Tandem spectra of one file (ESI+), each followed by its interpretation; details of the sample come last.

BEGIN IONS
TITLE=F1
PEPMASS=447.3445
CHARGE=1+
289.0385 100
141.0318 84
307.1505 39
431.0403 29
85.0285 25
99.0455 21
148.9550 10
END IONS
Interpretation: Tentative composition C28H47O4+. A better scan would help confirm this. Much of the strong signal is not assigned to this ion. Eluted at 3058 s.

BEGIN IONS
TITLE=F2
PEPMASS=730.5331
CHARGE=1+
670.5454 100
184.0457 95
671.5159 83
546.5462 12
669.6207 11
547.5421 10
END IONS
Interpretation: Tentative composition C40H77NO8P+. A better scan would help confirm this. Much of the strong signal is not assigned to this ion. Eluted at 3060 s.

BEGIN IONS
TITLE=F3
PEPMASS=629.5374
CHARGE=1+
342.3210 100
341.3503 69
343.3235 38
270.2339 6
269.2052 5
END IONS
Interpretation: Tentative composition C41H71O4+. The selected precursor is its M+2 isotope peak. Eluted at 3014 s.

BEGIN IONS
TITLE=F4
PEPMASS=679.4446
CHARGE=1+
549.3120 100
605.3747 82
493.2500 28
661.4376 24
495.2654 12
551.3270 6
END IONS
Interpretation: Precursor loses H2O to 661.4376. Candidate ion formulas, none certain: C42H64O5P+ 0.56; C32H63N4O11+ 0.26. The first would be C42H63O5P as [M+H]+. If C42H64O5P+: fragment formulas: 661.4376 C42H62O4P+, 605.3747 C38H54O4P+, 551.3270 C34H48O4P+, 549.3120 C34H46O4P+, 495.2654 C30H40O4P+, 493.2500 C30H38O4P+. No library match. Eluted at 3010 s.

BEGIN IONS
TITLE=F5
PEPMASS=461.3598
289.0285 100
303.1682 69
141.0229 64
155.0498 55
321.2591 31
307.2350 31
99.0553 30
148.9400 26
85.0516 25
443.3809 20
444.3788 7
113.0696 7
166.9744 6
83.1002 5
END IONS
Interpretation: The ion is C29H49O4+. A better scan would help confirm this. Much of the strong signal is not assigned to this ion. Eluted at 3056 s.

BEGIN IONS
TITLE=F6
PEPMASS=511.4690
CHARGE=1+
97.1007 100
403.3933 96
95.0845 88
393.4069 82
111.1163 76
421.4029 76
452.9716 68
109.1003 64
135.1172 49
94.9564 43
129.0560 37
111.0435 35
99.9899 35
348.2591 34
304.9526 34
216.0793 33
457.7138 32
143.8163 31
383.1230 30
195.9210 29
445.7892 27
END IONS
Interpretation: Tentative composition C32H63O4+. Eluted at 3052 s.

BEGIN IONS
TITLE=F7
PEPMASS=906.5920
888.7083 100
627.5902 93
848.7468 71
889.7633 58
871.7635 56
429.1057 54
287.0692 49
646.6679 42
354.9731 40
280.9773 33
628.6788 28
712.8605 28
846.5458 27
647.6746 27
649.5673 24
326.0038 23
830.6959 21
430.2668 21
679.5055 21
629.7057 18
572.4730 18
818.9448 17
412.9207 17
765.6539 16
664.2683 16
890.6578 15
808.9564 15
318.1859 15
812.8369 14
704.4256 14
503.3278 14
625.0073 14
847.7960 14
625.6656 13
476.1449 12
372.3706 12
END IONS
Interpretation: Tentative composition C47H87NO13P+. The selected precursor is its M+2 isotope peak. Eluted at 3013 s.

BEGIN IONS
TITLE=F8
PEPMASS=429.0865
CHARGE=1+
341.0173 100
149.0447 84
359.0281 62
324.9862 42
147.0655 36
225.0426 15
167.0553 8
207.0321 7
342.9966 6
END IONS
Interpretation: Reads as siloxane background ion. Estimated probability 0.95. Eluted at 3027 s.

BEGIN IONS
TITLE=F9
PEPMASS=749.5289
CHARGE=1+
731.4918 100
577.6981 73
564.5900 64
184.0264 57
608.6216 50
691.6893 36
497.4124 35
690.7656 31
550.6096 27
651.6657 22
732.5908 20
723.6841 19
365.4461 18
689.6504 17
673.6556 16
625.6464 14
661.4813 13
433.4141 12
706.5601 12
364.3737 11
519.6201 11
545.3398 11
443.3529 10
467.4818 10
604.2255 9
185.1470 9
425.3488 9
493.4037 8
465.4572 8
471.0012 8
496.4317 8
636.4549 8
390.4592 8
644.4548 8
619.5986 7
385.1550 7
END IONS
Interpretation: Tentative composition C40H78O10P+. Another ion of the same compound would help confirm this. Much of the strong signal is not assigned to this ion. Eluted at 3003 s.

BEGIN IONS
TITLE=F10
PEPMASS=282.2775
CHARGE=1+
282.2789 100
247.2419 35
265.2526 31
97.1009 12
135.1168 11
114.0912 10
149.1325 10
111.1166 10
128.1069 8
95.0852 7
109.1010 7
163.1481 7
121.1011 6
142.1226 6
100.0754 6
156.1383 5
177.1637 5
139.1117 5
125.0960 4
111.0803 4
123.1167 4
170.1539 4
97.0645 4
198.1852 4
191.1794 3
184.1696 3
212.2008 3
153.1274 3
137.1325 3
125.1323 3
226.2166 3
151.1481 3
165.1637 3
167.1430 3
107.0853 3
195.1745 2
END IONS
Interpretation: A weak lead: FA 18:1 amide, C18H35NO, [M+H]+. Estimated probability 0.61. Eluted at 3042 s.
Peaks:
- 95.0852 C7H11+ loss of C11H25NO
- 97.0645 C6H9O+ loss of C12H27N
- 97.1009 C7H13+ loss of C11H23NO
- 100.0754 C5H10NO+ loss of C13H26
- 107.0853 C8H11+ loss of C10H25NO
- 109.1010 C8H13+ loss of C10H23NO
- 111.0803 C7H11O+ loss of C11H25N
- 111.1166 C8H15+ loss of C10H21NO
- 114.0912 C6H12NO+ loss of C12H24
- 121.1011 C9H13+ loss of C9H23NO
- 123.1167 C9H15+ loss of C9H21NO
- 125.0960 C8H13O+ loss of C10H23N
- 125.1323 C9H17+ loss of C9H19NO
- 128.1069 C7H14NO+ loss of C11H22
- 135.1168 C10H15+ loss of C8H21NO
- 137.1325 C10H17+ loss of C8H19NO
- 139.1117 C9H15O+ loss of C9H21N
- 142.1226 C8H16NO+ loss of C10H20
- 149.1325 C11H17+ loss of C7H19NO
- 151.1481 C11H19+ loss of C7H17NO
- 153.1274 C10H17O+ loss of C8H19N
- 156.1383 C9H18NO+ loss of C9H18
- 165.1637 C12H21+ loss of C6H15NO
- 167.1430 C11H19O+ loss of C7H17N
- 170.1539 C10H20NO+ loss of C8H16
- 184.1696 C11H22NO+ loss of C7H14
- 195.1745 C13H23O+ loss of C5H13N
- 198.1852 C12H24NO+ loss of C6H12
- 212.2008 C13H26NO+ loss of C5H10
- 226.2166 C14H28NO+ loss of C4H8
- 247.2419 C18H31+ loss of H2O + NH3
- 265.2526 C18H33O+ loss of NH3
- 282.2789 precursor

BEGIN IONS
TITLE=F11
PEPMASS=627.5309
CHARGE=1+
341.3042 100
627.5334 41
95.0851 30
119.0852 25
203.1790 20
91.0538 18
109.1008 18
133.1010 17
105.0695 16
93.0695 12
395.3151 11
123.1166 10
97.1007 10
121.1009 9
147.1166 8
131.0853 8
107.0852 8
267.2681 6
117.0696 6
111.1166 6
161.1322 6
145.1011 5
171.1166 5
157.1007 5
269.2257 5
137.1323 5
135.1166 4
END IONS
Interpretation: Tentative composition C41H71O4+. Eluted at 3005 s.
Peaks:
- 91.0538 C7H7+
- 93.0695 C7H9+
- 95.0851 C7H11+
- 97.1007 C7H13+
- 105.0695 C8H9+
- 107.0852 C8H11+
- 109.1008 C8H13+
- 111.1166 C8H15+
- 117.0696 C9H9+
- 119.0852 C9H11+
- 121.1009 C9H13+
- 123.1166 C9H15+
- 131.0853 C10H11+
- 133.1010 C10H13+
- 135.1166 C10H15+
- 137.1323 C10H17+
- 145.1011 C11H13+
- 147.1166 C11H15+
- 157.1007 C12H13+
- 161.1322 C12H17+
- 171.1166 C13H15+
- 203.1790 C15H23+
- 267.2681 C18H35O+
- 269.2257 C20H29+
- 341.3042 C21H41O3+
- 395.3151 C24H43O4+
- 627.5334 precursor

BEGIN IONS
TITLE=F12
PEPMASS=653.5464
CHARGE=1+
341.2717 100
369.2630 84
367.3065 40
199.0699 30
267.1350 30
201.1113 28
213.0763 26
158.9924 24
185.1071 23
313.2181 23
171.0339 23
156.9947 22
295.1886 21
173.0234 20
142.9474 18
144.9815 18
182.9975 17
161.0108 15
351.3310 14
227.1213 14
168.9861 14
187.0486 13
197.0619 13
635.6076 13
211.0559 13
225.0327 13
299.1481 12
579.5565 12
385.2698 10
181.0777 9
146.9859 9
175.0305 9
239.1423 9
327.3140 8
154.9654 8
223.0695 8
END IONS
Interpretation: The ion is C43H73O4+. A better scan would help confirm this. Much of the strong signal is not assigned to this ion. Eluted at 3036 s.

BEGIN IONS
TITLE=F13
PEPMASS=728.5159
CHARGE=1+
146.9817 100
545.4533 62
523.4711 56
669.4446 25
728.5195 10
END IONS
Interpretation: Ion C38H76NNaO8P+, likely [M+Na]+ of C38H76NO8P; structure open. Class: Glycerophospholipids. Estimated probability 0.90. Eluted at 3058 s.
Peaks:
- 146.9817 C2H5NaO4P+
- 545.4533 C33H62NaO4+ loss of C5H14NO4P
- 669.4446 C35H67NaO8P+ loss of C3H9N
- 728.5195 precursor

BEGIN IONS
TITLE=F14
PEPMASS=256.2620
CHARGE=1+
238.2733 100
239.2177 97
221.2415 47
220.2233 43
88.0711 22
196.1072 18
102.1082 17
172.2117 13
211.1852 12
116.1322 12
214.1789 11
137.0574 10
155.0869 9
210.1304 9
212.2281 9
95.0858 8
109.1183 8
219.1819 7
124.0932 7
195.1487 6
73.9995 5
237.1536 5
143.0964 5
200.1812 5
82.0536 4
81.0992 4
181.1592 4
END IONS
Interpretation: Tentative composition C16H34NO+. Much of the strong signal is not assigned to this ion. Eluted at 3047 s.

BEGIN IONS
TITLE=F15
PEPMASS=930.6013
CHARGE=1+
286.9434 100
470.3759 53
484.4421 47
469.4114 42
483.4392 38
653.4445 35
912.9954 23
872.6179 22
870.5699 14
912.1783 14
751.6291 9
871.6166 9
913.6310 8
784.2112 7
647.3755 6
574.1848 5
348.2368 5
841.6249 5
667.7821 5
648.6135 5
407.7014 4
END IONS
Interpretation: Tentative composition C49H89NO13P+. Estimated probability 0.71. Eluted at 3043 s.
Peaks:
- 286.9434 C5H4O12P+
- 348.2368 C17H34NO6+
- 483.4392 C30H59O4+
- 647.3755 C29H60O13P+

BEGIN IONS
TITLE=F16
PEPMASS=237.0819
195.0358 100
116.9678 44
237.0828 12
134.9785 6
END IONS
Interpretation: Reads as calcium adduct ion (CaC8H21O3S+). Estimated probability 0.93. Eluted at 3048 s.

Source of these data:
Organism or sample type: Homo sapiens
MS platform: LTQ Orbitrap Velos
Method: lipidomics, positive mode
Time: 7 hours
Treatment: MERS-CoV expressing RFP infection
Material: Calu-3 2B4 cells
Dataset: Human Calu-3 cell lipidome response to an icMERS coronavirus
Tags: omics, lipidomics, MERS-CoV, CoronaMassKB
